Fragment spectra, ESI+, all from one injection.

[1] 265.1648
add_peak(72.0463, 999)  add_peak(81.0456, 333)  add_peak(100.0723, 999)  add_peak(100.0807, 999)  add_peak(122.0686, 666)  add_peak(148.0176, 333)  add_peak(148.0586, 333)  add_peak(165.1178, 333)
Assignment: Best ion formula, uncertain: C12H25O6+. Another ion of the same compound would help confirm this. Much of the strong signal is not assigned to this ion. The spectrum may be mixed. Retention 1.1 min.

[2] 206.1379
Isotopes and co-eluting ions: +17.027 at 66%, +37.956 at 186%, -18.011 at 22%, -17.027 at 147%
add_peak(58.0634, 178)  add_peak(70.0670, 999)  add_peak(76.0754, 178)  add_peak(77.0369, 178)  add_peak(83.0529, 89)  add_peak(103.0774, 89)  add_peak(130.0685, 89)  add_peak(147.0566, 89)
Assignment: Best ion formula, uncertain: C9H20NO4+. This scan alone may not settle the call. Much of the strong signal is not assigned to this ion. Retention 1.2 min.

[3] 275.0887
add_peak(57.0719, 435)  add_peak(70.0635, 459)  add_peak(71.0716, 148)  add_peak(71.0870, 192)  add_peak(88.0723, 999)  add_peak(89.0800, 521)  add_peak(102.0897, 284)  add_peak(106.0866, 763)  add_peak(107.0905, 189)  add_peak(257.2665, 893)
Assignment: Low-mass fragments fit 106.0866 C4H12NO2+. Retention 1.2 min.

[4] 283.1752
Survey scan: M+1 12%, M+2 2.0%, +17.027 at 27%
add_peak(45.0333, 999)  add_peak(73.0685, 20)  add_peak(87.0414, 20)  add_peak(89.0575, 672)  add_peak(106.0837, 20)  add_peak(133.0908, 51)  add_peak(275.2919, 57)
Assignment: [M+H]+ of C12H26O7, probably Hexaethylene glycol, OCCOCCOCCOCCOCCOCCO. Another ion of the same compound would help confirm this. Retention 1.2 min.

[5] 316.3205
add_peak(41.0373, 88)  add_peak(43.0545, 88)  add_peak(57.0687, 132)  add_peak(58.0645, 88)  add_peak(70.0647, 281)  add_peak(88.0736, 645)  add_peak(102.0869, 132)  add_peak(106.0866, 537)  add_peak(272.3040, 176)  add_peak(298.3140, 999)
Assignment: Low-mass fragments fit 106.0866 C4H12NO2+, 70.0647 C4H8N+, 57.0687 C4H9+. Retention 1.2 min.

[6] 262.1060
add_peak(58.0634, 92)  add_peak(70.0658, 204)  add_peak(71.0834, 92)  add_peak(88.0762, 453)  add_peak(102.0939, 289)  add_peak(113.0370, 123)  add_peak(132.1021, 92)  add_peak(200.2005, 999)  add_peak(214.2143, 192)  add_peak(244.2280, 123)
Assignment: Low-mass fragments fit 88.0762 C4H10NO+, 70.0658 C4H8N+. The spectrum may be mixed. Retention 1.2 min.

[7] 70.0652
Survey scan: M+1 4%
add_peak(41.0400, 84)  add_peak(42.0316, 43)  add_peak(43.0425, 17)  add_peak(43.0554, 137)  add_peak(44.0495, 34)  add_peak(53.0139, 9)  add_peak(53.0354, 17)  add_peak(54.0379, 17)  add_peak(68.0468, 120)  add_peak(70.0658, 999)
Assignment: The ion is C4H8N+. This scan alone may not settle the call. Retention 1.2 min.

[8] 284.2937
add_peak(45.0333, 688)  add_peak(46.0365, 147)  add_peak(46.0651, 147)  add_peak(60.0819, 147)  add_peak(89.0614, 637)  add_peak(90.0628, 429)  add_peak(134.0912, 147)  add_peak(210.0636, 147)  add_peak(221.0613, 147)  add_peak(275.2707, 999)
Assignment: Assigned ions: 46.0651 C2H8N+, 45.0333 C2H5O+. Best ion formula, uncertain: C18H38NO+. Retention 1.2 min.

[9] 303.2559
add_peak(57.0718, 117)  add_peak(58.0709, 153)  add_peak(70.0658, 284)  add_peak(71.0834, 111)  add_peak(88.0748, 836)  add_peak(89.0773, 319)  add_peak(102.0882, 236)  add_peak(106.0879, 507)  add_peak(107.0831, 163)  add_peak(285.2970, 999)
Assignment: Low-mass fragments fit 88.0748 C4H10NO+, 70.0658 C4H8N+. Retention 1.2 min.

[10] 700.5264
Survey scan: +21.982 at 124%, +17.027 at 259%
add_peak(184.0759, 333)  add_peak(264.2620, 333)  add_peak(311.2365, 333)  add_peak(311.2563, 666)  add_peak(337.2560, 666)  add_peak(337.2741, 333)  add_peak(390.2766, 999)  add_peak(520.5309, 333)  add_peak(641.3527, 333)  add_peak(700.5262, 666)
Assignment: Peaks explained: 390.2766 C20H41NO4P+, 337.2741 C21H37O3+, 311.2563 C19H35O3+, 184.0759 C12H10NO+. Best ion formula, uncertain: C39H75NO7P+. Likely class: Glycerophospholipids. Retention 1.2 min.

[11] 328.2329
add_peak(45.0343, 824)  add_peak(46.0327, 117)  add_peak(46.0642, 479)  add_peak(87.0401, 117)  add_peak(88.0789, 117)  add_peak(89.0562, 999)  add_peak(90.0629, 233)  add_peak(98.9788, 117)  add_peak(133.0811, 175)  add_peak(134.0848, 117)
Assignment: Best ion formula, uncertain: C14H34NO7+. The call may need more than this one scan. Much of the strong signal is not assigned to this ion. The spectrum may be mixed. Retention 1.2 min.

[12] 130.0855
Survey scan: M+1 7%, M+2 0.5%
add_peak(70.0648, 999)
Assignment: Best ion formula, uncertain: C6H12NO2+. Retention 1.2 min.
Ranked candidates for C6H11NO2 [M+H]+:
O=C(O)CC1CCCN1: 0.09
Methyl D-prolinate, COC(=O)C1CCCN1: 0.06
other: 0.85

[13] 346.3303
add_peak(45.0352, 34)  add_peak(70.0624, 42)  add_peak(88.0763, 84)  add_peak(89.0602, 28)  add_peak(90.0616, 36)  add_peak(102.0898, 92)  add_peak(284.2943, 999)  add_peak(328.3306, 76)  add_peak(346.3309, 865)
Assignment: Assigned ions: 284.2943 C18H38NO+, 102.0898 C5H12NO+, 88.0763 C4H10NO+. Tentatively 2-[2-(2-hydroxyethoxy)ethyl-tetradecylamino]ethanol, CCCCCCCCCCCCCCN(CCO)CCOCCO or a related isomer (C20H43NO3, [M+H]+). Likely class: Organonitrogen compounds. Retention 1.3 min.
Ranked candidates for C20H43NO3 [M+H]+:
2-[2-(2-hydroxyethoxy)ethyl-tetradecylamino]ethanol, CCCCCCCCCCCCCCN(CCO)CCOCCO: 0.37
other: 0.63

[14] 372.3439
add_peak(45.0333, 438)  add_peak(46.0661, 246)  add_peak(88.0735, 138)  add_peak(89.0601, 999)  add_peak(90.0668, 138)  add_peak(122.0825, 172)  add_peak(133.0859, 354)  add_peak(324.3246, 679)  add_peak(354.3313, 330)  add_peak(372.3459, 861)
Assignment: Precursor loses H2O to 354.3313. Low-mass fragments fit 89.0601 C4H9O2+, 46.0661 C2H8N+, 45.0333 C2H5O+. Retention 1.3 min.

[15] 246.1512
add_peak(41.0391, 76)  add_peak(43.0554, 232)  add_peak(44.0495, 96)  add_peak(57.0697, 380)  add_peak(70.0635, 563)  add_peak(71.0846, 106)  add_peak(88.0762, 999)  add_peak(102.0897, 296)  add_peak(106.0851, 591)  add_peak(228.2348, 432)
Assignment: Low-mass fragments fit 106.0851 C4H12NO2+, 88.0762 C4H10NO+, 57.0697 C4H9+. The spectrum may be mixed. Retention 1.3 min.

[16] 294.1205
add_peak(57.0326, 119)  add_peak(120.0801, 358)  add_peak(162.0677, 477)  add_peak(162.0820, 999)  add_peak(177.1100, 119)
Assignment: Best ion formula, uncertain: C12H16N5O4+. This scan alone may not settle the call. Retention 1.3 min.

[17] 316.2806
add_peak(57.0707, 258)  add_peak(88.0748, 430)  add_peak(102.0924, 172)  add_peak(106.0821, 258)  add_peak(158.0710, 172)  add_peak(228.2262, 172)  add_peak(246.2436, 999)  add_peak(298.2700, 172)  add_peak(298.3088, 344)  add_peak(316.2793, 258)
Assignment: Low-mass fragments fit 102.0924 C5H12NO+, 88.0748 C4H10NO+, 57.0707 C4H9+. The spectrum may be mixed. Retention 1.4 min.

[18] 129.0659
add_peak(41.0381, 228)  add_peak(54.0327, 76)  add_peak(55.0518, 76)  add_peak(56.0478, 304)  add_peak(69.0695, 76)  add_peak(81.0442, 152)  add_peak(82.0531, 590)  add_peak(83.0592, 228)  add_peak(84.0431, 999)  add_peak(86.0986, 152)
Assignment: Main product ions: 84.0431 C4H6NO+, 81.0442 C4H5N2+, 54.0327 C3H4N+, 41.0381 C3H5+. The ion is C5H9N2O2+. The spectrum may be mixed. Retention 1.4 min.
Ranked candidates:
Glutamine, NC(=O)CCC(N)C(=O)O as [M+H-H2O]+: 0.30
Pyroglutamic acid amide, NC(=O)C1CCC(=O)N1 as [M+H]+: 0.20
pyroglutamine, NC1CCC(=O)NC1=O as [M+H]+: 0.05
N-(5-oxopyrrolidin-2-yl)formamide, O=CNC1CCC(=O)N1 as [M+H]+: 0.05
3-(3-oxoaziridin-2-yl)propanamide, NC(=O)CCC1NC1=O as [M+H]+: 0.04
other: 0.36

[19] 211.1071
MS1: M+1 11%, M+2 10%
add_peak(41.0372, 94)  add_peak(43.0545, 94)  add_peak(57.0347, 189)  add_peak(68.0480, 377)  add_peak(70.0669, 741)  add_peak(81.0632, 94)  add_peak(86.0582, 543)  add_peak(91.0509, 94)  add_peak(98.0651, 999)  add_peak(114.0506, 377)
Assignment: The ion is C10H15N2O3+. This scan alone may not settle the call. Much of the strong signal is not assigned to this ion. Retention 1.4 min.

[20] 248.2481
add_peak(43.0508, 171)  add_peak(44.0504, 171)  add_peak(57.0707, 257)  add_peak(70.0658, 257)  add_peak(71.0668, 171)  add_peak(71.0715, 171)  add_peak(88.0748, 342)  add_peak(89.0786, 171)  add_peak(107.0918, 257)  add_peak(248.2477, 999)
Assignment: Best ion formula, uncertain: C14H32NO2+. What was isolated is the M+2 isotope of that ion. Retention 1.4 min.

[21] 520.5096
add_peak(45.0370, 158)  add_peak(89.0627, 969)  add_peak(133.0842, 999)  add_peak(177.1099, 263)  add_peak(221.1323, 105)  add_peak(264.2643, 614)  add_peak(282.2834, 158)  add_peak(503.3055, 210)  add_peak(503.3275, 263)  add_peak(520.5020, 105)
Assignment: The ion is C34H66NO2+. This scan alone may not settle the call. Much of the strong signal is not assigned to this ion. Retention 1.4 min.

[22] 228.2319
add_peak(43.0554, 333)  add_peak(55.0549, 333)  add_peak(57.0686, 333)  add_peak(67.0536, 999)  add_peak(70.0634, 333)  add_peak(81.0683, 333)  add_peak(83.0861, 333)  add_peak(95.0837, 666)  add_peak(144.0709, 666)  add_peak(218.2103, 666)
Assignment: Fragments: 83.0861 C6H11+, 81.0683 C6H9+, 67.0536 C5H7+, 57.0686 C4H9+, 55.0549 C4H7+, 43.0554 C3H7+. Best ion formula, uncertain: C14H30NO+. May be an in-source fragment. The spectrum may be mixed. Retention 1.4 min.

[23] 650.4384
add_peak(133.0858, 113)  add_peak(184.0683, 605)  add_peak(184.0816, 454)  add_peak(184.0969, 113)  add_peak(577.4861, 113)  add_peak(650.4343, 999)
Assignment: Peaks explained: 184.0969 C9H14NO3+, 184.0816 C5H14NO6+. Best ion formula, uncertain: C33H65NO9P+. Retention 1.4 min.

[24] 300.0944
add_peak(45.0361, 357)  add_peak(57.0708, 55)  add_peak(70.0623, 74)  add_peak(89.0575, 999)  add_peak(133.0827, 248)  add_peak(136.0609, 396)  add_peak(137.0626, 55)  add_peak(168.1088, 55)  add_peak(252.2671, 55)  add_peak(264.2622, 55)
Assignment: [M+H]+ of C11H15N5O3S; best candidate, uncertain: 5'-methylthioadenosine, CSCC1OC(n2cnc3c(N)ncnc32)C(O)C1O. What was isolated is the M+2 isotope of that ion. The spectrum may be mixed. Retention 1.4 min.

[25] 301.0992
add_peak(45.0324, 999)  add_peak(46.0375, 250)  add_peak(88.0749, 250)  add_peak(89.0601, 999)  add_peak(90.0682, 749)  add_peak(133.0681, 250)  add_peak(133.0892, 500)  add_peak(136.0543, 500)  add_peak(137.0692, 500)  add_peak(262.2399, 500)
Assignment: Low-mass fragments fit 89.0601 C4H9O2+, 88.0749 C4H10NO+, 45.0324 C2H5O+. The spectrum may be mixed. Retention 1.4 min.

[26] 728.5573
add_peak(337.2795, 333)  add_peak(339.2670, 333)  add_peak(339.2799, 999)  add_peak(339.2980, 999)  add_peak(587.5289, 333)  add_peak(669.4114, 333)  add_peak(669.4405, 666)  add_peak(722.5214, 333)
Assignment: Best ion formula, uncertain: C41H79NO7P+. The spectrum may be mixed. Retention 1.4 min.

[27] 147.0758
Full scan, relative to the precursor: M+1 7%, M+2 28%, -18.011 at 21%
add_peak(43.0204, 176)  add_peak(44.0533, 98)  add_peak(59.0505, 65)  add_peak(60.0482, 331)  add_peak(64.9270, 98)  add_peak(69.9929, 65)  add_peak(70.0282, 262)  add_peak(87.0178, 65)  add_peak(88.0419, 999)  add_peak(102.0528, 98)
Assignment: The ion is C5H11N2O3+. This scan alone may not settle the call. Much of the strong signal is not assigned to this ion. Retention 1.4 min.

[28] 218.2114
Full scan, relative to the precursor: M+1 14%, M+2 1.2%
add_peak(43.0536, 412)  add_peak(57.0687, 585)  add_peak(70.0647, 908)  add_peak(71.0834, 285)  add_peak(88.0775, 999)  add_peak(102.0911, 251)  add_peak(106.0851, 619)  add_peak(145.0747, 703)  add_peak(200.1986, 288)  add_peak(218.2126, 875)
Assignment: Main product ions: 106.0851 C4H12NO2+, 70.0647 C4H8N+, 57.0687 C4H9+, 43.0536 C3H7+. The ion is C12H28NO2+. Likely class: Organonitrogen compounds. Retention 1.4 min.

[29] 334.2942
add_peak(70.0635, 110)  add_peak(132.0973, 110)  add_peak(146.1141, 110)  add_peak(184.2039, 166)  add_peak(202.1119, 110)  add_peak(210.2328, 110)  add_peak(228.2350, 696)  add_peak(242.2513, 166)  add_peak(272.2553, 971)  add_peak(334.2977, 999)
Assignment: The ion is C18H40NO4+. This scan alone may not settle the call. Much of the strong signal is not assigned to this ion. Retention 1.4 min.

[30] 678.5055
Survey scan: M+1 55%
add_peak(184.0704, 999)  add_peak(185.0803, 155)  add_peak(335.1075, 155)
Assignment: The ion is C36H73NO8P+. Retention 1.4 min.

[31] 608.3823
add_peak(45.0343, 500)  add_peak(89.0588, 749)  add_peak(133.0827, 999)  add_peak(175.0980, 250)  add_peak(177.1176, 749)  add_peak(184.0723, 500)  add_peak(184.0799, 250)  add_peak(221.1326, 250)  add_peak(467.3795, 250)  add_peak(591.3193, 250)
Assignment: Low-mass fragments fit 89.0588 C4H9O2+, 45.0343 C2H5O+. Retention 1.5 min.

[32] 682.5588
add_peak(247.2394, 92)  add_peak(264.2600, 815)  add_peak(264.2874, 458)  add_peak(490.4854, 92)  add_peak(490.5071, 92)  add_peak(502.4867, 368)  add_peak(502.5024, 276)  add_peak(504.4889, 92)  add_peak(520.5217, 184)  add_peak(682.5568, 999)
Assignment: The ion is C40H76NO7+. This scan alone may not settle the call. Retention 1.5 min.

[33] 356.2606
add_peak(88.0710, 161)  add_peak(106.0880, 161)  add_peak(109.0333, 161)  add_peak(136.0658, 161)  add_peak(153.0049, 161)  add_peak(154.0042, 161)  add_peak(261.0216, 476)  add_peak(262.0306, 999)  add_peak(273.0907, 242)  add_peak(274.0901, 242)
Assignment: Unknown. Retention 1.5 min.

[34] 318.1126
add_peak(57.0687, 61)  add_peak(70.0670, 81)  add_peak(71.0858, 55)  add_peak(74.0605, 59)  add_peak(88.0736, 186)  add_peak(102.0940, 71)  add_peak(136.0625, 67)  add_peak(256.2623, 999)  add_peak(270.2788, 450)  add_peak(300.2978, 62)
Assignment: Low-mass fragments fit 74.0605 C3H8NO+, 71.0858 C5H11+, 57.0687 C4H9+. The spectrum may be mixed. Retention 1.5 min.

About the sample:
Organism: Homo sapiens
Acquired on: ABI Sciex 6600 TripleTOF
Sample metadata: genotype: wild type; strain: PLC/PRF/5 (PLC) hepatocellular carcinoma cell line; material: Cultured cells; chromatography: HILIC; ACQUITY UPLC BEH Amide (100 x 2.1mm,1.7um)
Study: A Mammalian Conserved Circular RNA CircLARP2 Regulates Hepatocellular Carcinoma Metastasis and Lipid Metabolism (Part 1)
